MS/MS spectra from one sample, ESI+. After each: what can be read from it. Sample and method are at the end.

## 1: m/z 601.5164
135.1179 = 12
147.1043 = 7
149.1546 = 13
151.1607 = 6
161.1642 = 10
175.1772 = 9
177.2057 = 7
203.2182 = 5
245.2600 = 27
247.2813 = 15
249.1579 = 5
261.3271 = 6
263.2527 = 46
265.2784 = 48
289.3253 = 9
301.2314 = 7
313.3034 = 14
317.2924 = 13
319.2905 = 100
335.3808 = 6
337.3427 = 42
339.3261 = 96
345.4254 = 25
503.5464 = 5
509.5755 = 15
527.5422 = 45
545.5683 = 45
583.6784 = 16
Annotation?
Best ion formula, uncertain: C39H69O4+. A better scan would help confirm this. It comes off at 27.9 min.

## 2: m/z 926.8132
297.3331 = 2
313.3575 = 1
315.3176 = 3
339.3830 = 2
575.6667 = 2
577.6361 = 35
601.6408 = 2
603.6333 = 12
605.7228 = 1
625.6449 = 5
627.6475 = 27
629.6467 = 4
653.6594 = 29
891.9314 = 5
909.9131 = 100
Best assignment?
The ion is C59H108NO6+. A better scan would help confirm this. It comes off at 28.0 min.

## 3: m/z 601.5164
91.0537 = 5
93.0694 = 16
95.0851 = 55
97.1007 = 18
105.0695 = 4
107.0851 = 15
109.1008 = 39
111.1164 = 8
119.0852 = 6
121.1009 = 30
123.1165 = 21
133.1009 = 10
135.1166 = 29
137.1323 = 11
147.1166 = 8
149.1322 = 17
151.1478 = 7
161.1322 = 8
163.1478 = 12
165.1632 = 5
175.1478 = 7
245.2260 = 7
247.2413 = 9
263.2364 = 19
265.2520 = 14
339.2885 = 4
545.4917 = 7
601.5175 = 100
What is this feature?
Best ion formula, uncertain: C39H69O4+. Estimated probability 0.85. It comes off at 27.9 min.
Assigned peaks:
- 91.0537 C7H7+
- 93.0694 C7H9+
- 95.0851 C7H11+
- 97.1007 C7H13+
- 105.0695 C8H9+
- 107.0851 C8H11+
- 109.1008 C8H13+
- 111.1164 C8H15+
- 119.0852 C9H11+
- 121.1009 C9H13+
- 123.1165 C9H15+
- 133.1009 C10H13+
- 135.1166 C10H15+
- 137.1323 C10H17+
- 147.1166 C11H15+
- 149.1322 C11H17+
- 151.1478 C11H19+
- 161.1322 C12H17+
- 163.1478 C12H19+
- 165.1632 C12H21+
- 175.1478 C13H19+
- 245.2260 C18H29+
- 247.2413 C18H31+
- 263.2364 C18H31O+
- 265.2520 C18H33O+
- 339.2885 C21H39O3+
- 545.4917 C36H65O3+ loss of C3H4O
- 601.5175 C39H69O4+ precursor

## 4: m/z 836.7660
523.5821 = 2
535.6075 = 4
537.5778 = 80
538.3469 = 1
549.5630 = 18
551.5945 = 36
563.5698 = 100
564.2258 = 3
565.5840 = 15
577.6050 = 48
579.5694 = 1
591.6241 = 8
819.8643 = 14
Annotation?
Best ion formula, uncertain: C52H102NO6+. A better scan would help confirm this. It comes off at 28.1 min.

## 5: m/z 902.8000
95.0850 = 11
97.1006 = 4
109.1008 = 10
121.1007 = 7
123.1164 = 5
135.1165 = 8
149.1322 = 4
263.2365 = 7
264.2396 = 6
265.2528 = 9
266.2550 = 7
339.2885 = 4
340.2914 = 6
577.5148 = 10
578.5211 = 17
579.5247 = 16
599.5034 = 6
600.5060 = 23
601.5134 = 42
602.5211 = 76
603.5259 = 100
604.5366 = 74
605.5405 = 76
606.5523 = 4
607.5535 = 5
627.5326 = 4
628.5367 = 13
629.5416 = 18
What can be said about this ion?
Best ion formula, uncertain: C57H106NO6+. The selected precursor is its M+2 isotope peak. It comes off at 27.9 min.

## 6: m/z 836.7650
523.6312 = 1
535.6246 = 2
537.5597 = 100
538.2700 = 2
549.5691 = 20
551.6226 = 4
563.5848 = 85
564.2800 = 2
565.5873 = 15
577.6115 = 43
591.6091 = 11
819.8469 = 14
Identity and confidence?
The ion is C52H102NO6+. A better scan would help confirm this. It comes off at 27.9 min.

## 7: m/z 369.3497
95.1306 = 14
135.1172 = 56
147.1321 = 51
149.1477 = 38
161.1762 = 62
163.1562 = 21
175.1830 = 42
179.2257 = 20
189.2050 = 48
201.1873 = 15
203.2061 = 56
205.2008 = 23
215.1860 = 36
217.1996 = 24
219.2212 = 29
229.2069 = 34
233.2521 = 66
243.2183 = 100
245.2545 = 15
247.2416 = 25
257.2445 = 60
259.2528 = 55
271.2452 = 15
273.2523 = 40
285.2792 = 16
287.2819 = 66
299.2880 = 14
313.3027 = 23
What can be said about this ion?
Best ion formula, uncertain: C27H45+. A better scan would help confirm this. Some main peaks are unassigned, so the spectrum may be mixed. It comes off at 28.1 min.

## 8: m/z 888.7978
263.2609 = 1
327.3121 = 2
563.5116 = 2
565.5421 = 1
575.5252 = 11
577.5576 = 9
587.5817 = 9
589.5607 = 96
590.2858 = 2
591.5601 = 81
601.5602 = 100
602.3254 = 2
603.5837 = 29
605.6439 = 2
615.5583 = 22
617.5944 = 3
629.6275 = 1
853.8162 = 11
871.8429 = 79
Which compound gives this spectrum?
Best ion formula, uncertain: C56H106NO6+. It comes off at 28.1 min.

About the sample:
Acquired on: LTQ Velos ETD
Preparation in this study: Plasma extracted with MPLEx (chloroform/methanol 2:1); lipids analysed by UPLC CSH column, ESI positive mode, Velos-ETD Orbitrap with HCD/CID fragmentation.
Run type: pooled QC
Method: LC-MS/MS lipidomics, positive mode
Dataset: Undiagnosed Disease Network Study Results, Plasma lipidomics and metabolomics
